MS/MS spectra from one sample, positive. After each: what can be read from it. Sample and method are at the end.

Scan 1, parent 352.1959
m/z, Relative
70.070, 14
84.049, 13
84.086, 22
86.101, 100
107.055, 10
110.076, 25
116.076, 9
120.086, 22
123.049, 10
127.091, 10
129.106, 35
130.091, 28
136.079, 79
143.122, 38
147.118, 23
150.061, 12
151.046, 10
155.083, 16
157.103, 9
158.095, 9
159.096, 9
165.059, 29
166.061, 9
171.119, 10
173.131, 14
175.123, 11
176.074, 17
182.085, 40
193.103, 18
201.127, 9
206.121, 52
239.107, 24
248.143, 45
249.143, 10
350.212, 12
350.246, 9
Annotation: No annotation. It comes off at 183 s.

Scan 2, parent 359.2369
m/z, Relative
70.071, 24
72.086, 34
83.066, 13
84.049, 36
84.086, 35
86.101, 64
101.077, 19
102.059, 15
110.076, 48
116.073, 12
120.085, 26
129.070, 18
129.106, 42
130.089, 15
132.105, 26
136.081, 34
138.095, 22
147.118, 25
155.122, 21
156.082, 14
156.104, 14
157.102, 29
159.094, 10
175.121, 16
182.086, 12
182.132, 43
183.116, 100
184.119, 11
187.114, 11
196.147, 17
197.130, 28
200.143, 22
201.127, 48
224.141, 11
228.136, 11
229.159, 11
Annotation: No annotation. It comes off at 183 s.

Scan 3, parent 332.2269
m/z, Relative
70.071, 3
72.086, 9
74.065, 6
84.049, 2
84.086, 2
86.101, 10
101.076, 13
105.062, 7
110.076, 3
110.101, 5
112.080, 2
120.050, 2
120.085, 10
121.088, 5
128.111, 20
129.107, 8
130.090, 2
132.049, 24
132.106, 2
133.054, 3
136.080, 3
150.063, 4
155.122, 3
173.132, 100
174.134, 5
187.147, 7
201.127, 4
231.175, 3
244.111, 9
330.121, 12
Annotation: Candidate ion formulas, none certain: C17H34NO3S+, score 0.11. It comes off at 184 s.

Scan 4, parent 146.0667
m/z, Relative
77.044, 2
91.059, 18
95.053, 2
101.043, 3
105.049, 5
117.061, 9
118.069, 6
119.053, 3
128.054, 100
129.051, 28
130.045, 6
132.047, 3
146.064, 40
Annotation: C6H12NOS+; most likely C6H11NOS as [M+H]+. No structure assigned. Estimated probability 0.88. It comes off at 191 s.
Fragment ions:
91.059: C4H11S+ (loss of C2HNO)
118.069: C5H12NS+ (loss of CO)
128.054: C6H10NS+ (loss of H2O)
146.064: C6H12NOS+ (precursor)

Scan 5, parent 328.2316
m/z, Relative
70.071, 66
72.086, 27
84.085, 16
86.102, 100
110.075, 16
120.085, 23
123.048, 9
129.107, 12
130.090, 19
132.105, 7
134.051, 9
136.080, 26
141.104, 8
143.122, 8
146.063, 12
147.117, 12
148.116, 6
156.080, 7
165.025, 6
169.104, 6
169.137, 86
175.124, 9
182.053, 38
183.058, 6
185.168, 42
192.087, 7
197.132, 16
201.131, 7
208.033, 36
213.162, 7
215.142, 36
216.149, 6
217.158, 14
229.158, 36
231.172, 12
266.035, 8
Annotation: Tentative composition C14H34NO7+. This spectrum alone may not be enough to confirm it. Much of the strong signal is not assigned to this ion. It comes off at 195 s.

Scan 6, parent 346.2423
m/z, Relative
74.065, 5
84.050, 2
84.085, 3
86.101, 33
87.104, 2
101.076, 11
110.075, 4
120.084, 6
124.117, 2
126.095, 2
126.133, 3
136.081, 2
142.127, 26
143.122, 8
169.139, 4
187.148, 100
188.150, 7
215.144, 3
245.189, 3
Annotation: Tentative composition C21H32NO3+. A better scan would help confirm this. Estimated probability 0.62. It comes off at 202 s.
Fragment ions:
187.148: C14H19+

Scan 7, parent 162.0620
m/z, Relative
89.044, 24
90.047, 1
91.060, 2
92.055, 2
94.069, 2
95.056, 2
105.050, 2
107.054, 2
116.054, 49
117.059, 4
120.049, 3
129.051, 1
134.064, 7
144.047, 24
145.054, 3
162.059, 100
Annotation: C6H12NO2S+; most likely C6H11NO2S as [M+H]+. No structure assigned. Estimated probability 0.85. It comes off at 209 s.
Fragment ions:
89.044: C4H9S+ (loss of C2H3NO2)
107.054: C4H11OS+ (loss of C2HNO)
116.054: C5H10NS+ (loss of CH2O2)
120.049: C4H10NOS+ (loss of C2H2O)
134.064: C5H12NOS+ (loss of CO)
144.047: C6H10NOS+ (loss of H2O)
162.059: C6H12NO2S+ (precursor)

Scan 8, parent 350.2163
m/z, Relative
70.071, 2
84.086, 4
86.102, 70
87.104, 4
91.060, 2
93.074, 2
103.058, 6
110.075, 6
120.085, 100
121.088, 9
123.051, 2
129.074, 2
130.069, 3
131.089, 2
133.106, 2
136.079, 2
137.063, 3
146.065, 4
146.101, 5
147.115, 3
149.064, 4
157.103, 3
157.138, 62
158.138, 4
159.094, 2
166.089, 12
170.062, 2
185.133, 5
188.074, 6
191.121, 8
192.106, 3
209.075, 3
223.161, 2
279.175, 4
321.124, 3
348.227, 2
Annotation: Tentative composition C20H32NO2S+. A better scan would help confirm this. Much of the strong signal is not assigned to this ion. It comes off at 223 s.

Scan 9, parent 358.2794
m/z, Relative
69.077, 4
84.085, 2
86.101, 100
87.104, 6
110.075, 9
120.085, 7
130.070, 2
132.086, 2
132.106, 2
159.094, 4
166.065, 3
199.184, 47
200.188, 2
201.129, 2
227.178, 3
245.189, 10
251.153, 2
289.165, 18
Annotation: Tentative composition C20H40NO2S+. This spectrum alone may not be enough to confirm it. Much of the strong signal is not assigned to this ion. It comes off at 225 s.

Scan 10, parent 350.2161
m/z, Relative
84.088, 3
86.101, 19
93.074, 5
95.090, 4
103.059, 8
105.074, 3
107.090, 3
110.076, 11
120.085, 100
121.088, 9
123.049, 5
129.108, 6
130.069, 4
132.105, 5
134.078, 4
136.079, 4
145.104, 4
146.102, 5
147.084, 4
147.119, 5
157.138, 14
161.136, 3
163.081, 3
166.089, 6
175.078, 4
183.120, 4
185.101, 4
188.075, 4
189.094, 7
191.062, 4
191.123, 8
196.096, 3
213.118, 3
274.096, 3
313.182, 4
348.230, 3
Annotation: Tentative composition C20H32NO2S+. A better scan would help confirm this. Estimated probability 0.68. It comes off at 225 s.
Fragment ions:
103.059: C5H11S+
120.085: C5H14NS+
123.049: C4H11O2S+
146.102: C7H16NS+
147.084: C7H15OS+
147.119: C11H15+
185.101: C10H17OS+

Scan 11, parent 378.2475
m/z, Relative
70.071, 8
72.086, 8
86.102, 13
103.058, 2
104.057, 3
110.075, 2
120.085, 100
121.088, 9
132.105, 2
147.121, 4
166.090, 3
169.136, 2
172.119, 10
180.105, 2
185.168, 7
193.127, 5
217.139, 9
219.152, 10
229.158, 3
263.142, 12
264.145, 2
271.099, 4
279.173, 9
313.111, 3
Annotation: Candidate ion formulas, none certain: C22H36NO2S+, score 0.10. It comes off at 228 s.

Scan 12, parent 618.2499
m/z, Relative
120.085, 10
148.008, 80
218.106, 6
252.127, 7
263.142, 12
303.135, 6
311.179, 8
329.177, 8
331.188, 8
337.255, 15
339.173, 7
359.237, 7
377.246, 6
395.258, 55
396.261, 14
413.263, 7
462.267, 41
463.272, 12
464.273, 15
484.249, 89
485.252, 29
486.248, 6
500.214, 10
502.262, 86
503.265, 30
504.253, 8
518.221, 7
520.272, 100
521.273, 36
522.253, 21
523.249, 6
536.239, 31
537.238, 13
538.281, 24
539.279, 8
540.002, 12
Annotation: Tentative composition C26H46NNaO10PS+. Estimated probability 0.58. It comes off at 253 s.
Fragment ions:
120.085: C5H14NS+
252.127: C10H22NO4S+
539.279: C26H45NaO8P+ (loss of HNO2S)
Chance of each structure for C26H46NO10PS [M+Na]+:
CC(CCC(=O)NCCS(=O)(=O)O)C1CCC2C3C(O)CC4CC(OP(=O)(O)O)CCC4(C)C3CC(O)C12C 15%
other 85%

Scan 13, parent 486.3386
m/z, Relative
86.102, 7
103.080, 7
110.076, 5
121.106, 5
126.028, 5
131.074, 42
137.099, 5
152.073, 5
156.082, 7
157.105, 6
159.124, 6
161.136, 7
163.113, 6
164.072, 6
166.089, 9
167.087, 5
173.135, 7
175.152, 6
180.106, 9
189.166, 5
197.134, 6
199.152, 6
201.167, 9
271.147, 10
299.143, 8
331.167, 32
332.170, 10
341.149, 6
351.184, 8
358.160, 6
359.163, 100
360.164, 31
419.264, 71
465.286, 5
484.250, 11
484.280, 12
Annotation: No annotation. It comes off at 282 s.

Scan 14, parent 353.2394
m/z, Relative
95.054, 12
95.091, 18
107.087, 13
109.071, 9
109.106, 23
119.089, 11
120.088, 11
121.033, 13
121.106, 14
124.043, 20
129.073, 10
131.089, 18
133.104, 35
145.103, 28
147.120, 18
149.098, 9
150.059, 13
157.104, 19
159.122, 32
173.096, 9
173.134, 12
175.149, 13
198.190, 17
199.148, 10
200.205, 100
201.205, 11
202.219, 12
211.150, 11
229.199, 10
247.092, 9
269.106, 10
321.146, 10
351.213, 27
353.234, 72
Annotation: Not annotated. It comes off at 301 s.

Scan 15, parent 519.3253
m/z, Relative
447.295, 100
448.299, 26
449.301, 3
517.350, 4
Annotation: Candidate ion formulas, none certain: C32H43N2O4+, score 0.08. It comes off at 313 s.

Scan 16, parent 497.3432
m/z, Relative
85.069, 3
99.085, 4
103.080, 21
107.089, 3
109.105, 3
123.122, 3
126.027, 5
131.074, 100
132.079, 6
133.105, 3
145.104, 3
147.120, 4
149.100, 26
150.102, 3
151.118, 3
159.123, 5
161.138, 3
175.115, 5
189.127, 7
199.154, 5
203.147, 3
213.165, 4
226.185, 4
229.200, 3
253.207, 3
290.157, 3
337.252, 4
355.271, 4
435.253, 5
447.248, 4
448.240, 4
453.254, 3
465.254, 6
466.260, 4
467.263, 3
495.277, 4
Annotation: Candidate ion formulas, none certain: C27H49N2O4S+, score 0.12. It comes off at 315 s.

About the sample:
Species: Mus musculus
Instrument: impact
Health: healthy
Time: day 90 post-infection
Latitude and longitude as deposited: 32.84 N, 117.26 W
Treatment: uninfected control
Material: feces
Extract: 50% methanol
Infection phase: post
Method: LC-MS C18 positive ESI, maXis Impact
Keywords: Chagas, fecal, Trypanosoma cruzi
